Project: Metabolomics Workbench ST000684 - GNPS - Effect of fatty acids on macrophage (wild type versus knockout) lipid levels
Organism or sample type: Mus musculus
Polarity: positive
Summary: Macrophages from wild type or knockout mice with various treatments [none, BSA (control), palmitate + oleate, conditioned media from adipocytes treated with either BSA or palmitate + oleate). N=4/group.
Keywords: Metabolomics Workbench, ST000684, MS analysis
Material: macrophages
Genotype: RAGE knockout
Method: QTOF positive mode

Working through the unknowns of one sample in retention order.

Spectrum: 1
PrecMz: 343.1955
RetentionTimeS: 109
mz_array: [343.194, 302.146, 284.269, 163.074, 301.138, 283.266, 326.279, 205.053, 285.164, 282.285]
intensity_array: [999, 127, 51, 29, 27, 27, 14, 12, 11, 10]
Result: Unassigned.

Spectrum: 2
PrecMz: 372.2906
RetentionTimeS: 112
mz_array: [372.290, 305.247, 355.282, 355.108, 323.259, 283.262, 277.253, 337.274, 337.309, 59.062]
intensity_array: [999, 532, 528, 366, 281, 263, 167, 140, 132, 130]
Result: No annotation.

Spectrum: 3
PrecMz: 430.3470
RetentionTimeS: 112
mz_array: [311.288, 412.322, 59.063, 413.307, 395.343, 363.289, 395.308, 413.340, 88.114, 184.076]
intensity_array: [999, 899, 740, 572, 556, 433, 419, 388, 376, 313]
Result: Mass differences fit H2O + NH3 to 395.308.

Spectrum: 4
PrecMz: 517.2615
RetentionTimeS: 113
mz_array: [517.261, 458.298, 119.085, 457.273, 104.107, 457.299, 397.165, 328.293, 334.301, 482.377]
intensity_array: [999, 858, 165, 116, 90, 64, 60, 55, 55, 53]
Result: By mass alone: 119.085 C9H11+, 104.107 C5H14NO+.

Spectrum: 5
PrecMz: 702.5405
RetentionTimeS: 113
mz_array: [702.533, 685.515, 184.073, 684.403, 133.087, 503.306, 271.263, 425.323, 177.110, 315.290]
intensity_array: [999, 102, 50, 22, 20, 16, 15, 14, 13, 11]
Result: Mass differences fit NH3 to 685.515. By mass alone: 133.087 C6H13O3+. Possible markers: 133.087 (polyethylene glycol unit).

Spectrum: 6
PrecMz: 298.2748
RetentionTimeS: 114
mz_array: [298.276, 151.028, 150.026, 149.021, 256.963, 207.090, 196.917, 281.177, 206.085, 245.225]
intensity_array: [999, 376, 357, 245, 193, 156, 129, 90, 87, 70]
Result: Ion formula probably C18H36NO2+. A better scan would help confirm this. Some main peaks are unassigned, so the spectrum may be mixed.

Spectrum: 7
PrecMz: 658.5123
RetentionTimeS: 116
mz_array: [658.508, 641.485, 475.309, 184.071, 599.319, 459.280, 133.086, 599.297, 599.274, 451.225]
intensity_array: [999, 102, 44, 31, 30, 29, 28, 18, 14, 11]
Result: Mass differences fit NH3 to 641.485.

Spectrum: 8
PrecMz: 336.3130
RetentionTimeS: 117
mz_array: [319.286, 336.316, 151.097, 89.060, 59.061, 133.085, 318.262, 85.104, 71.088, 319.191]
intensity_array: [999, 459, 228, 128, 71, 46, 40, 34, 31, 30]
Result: [M+NH4]+ of C18H38O4; a weak lead is Triethylene Glycol Monododecyl Ether, CCCCCCCCCCCCOCCOCCOCCO or something close to it. Confidence 0.65.
Peak formulas, by exact mass: m/z 319.286 C18H39O4+; m/z 151.097 C6H15O4+
Ranked candidates for C18H38O4 [M+NH4]+: Triethylene Glycol Monododecyl Ether, CCCCCCCCCCCCOCCOCCOCCO: 0.65; 2-[2-[2-(10-methylundecoxy)ethoxy]ethoxy]ethanol, CC(C)CCCCCCCCCOCCOCCOCCO: 0.07; 2-[2-[2-(3-methylundecoxy)ethoxy]ethoxy]ethanol, CCCCCCCCC(C)CCOCCOCCOCCO: 0.04; 2-[2-[2-(9-methylundecoxy)ethoxy]ethoxy]ethanol, CCC(C)CCCCCCCCOCCOCCOCCO: 0.04; not listed: 0.20

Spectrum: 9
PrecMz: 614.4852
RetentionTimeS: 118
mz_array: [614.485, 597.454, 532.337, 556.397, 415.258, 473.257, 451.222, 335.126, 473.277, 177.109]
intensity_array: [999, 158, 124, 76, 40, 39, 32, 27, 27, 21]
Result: Composition C31H68NO10+; not identified further. A better scan would help confirm this.

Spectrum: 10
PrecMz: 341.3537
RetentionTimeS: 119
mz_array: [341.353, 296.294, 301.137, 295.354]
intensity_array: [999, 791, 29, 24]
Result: Likely formula C21H44N2O ([M+H]+, ion C21H45N2O+). Confidence 0.76.
Peak formulas, by exact mass: m/z 341.353 precursor; m/z 296.294 C19H38NO+
Ranked candidates for C21H44N2O [M+H]+: N-[3-(dimethylamino)propyl]hexadecanamide, CCCCCCCCCCCCCCCC(=O)NCCCN(C)C: 0.46; not listed: 0.54

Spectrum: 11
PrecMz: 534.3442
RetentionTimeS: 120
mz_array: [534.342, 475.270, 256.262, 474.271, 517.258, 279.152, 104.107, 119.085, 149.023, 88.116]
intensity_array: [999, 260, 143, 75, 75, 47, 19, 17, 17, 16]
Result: Mass differences fit C3H9N to 475.270. By mass alone: 104.107 C5H14NO+.

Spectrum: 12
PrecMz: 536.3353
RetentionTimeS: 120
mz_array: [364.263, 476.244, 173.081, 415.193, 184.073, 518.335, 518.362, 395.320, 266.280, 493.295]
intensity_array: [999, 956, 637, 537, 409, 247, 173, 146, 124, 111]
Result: Not annotated.

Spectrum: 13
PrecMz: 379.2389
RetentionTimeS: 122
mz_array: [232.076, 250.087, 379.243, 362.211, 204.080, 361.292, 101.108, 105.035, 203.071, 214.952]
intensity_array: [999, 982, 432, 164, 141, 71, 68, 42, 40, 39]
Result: C24H27NO2, seen as [M+NH4]+; assigned to Octocrylene, CCCCC(CC)COC(=O)C(C#N)=C(c1ccccc1)c1ccccc1. Class: Benzene and substituted derivatives. Confidence 0.92.
Peak formulas, by exact mass: m/z 362.211 C24H28NO2+; m/z 250.087 C16H12NO2+ (*OC(=O)C(C#N)=C(c1ccccc1)c1ccccc1); m/z 204.080 C15H10N+ (*C(C#N)=C(c1ccccc1)c1ccccc1); m/z 101.108 C5H13N2+
Ranked candidates for C24H27NO2 [M+NH4]+: Octocrylene, CCCCC(CC)COC(=O)C(C#N)=C(c1ccccc1)c1ccccc1: 0.92; not listed: 0.08

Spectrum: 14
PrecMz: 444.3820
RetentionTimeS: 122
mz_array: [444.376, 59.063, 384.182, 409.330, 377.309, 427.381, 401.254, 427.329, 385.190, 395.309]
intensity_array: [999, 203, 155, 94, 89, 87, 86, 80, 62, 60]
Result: No annotation.

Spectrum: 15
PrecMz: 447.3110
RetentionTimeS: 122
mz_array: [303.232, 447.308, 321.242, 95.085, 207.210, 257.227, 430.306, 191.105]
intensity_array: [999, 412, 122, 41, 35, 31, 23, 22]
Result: [M+H]+ of C27H42O5; best candidate, uncertain: CC(C)CCCC(C)C1CCC2C(=CC(=O)OC3(C)CCC(O)CC3=O)C(=O)CCC21C. Confidence 0.69.
Peak formulas, by exact mass: m/z 447.308 precursor; m/z 321.242 C20H33O3+; m/z 303.232 C20H31O2+; m/z 95.085 C7H11+
Ranked candidates for C27H42O5 [M+H]+: CC(C)CCCC(C)C1CCC2C(=CC(=O)OC3(C)CCC(O)CC3=O)C(=O)CCC21C: 0.69; not listed: 0.31

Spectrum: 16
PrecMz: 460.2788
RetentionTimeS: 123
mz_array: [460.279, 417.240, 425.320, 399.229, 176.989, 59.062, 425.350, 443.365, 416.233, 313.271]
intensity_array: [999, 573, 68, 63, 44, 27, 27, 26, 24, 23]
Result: A weak lead: LPE O-16:1, C21H44NO6P, [M+Na]+. This ion alone may not settle the call. Confidence 0.69.
Peak formulas, by exact mass: m/z 460.279 precursor; m/z 417.240 C19H39NaO6P+; m/z 399.229 C19H37NaO5P+

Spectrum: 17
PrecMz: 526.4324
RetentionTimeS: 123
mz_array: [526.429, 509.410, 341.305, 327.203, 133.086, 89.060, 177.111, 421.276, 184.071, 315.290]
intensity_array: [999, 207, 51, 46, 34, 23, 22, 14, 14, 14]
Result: Composition C27H60NO8+; not identified further. A better scan would help confirm this.

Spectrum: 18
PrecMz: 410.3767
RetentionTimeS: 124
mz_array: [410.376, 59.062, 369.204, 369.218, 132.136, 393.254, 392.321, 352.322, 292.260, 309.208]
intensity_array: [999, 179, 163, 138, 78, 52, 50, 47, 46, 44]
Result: No confident match or formula.

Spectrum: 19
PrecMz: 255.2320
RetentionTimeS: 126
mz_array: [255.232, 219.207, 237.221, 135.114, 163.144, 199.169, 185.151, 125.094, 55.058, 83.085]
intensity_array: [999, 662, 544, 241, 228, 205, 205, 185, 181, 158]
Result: Ion formula probably C16H31O2+. This spectrum alone may not be enough to confirm it.

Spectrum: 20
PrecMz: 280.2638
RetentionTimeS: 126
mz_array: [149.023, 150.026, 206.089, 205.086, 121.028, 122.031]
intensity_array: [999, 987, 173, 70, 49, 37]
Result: Ion formula probably C18H34NO+. This ion alone may not settle the call. Some main peaks are unassigned, so the spectrum may be mixed.

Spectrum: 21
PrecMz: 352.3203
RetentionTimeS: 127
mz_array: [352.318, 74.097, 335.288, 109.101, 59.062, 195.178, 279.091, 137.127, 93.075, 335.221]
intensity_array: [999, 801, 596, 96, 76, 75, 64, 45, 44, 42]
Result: By mass alone: 109.101 C8H13+, 74.097 C4H12N+.

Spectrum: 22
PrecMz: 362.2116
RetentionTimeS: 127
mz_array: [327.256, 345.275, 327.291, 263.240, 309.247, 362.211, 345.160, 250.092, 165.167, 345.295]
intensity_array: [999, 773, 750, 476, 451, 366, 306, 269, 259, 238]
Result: No annotation.

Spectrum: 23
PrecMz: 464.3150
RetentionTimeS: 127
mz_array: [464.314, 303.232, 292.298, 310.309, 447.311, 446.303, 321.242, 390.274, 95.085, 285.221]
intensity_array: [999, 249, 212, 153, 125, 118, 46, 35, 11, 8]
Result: A weak lead: LPE O-18:2, C23H46NO6P, [M+H]+. Confidence 0.54.
Peak formulas, by exact mass: m/z 464.314 precursor; m/z 446.303 C23H45NO5P+; m/z 321.242 C20H33O3+; m/z 310.309 C20H40NO+; m/z 303.232 C20H31O2+; m/z 292.298 C20H38N+; m/z 95.085 C7H11+

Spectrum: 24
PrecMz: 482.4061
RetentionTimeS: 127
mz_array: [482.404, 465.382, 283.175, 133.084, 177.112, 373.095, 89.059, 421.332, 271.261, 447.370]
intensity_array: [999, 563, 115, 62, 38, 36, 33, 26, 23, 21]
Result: Ion formula probably C25H56NO7+. A better scan would help confirm this.

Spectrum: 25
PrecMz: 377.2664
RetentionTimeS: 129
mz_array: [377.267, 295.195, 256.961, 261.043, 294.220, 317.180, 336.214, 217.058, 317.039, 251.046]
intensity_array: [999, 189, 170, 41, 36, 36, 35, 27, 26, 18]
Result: Composition C21H38NaO4+; not identified further. This ion alone may not settle the call.

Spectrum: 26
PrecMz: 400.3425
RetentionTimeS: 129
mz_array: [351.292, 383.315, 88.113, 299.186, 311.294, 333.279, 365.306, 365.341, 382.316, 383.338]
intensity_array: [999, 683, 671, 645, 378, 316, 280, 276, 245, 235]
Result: Composition C23H46NO4+; not identified further.

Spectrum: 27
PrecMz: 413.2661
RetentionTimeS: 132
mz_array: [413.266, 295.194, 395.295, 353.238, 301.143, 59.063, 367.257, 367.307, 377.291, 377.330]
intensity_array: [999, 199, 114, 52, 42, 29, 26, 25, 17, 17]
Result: Ion formula probably C24H38NaO4+.

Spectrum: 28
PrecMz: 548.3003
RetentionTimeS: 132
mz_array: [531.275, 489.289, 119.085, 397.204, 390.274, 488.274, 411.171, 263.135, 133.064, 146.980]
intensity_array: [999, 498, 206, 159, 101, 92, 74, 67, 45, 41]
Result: Ion formula probably C33H42NO6+. A better scan would help confirm this. Confidence 0.86.
Peak formulas, by exact mass: m/z 531.275 C33H39O6+; m/z 489.289 C31H39NO4+•; m/z 397.204 C27H27NO2+•; m/z 133.064 C9H9O+; m/z 119.085 C9H11+

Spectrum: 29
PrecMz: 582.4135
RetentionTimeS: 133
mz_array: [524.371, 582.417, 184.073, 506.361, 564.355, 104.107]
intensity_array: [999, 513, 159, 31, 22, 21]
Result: Ion formula probably C29H61NO8P+. Confidence 0.63.
Peak formulas, by exact mass: m/z 582.417 precursor; m/z 524.371 C26H55NO7P+; m/z 184.073 C5H15NO4P+
Ranked candidates for C29H60NO8P [M+H]+: CCCCCCCCCCCCCCCCOCC(COP(=O)([O-])OCC[N+](C)(C)C)OCCCCC(=O)O: 0.11; not listed: 0.89

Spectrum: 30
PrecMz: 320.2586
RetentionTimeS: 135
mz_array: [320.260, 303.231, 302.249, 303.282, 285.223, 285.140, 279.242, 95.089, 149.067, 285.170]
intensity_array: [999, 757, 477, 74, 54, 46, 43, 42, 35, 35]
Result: Formula candidates: C20H34NO2+ (score 0.91, explains 43%). Top candidate: [M+H]+ of C20H33NO2. Assuming C20H34NO2+: main product ions: 303.231 C20H31O2+, 302.249 C20H32NO+. Mass differences fit NH3 to 303.231, H2O to 302.249.

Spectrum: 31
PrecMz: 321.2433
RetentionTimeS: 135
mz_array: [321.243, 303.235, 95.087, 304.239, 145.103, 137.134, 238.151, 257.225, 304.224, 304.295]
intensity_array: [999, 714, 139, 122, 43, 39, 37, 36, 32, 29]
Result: Ion formula probably C20H33O3+. Possibly formed in the source.

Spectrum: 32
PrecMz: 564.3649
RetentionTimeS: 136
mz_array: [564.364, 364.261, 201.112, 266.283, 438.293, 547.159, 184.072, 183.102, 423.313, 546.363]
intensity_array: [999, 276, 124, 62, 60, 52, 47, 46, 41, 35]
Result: Formula candidates: C30H50N3O7+ (score 0.34, explains 76%).

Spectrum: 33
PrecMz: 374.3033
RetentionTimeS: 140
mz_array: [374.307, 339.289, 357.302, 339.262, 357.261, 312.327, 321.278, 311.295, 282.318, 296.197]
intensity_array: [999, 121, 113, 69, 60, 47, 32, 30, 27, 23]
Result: No confident match or formula.

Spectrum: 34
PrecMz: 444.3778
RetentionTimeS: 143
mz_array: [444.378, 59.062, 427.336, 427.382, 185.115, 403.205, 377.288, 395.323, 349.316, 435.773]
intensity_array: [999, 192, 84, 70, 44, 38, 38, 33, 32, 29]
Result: Unknown.
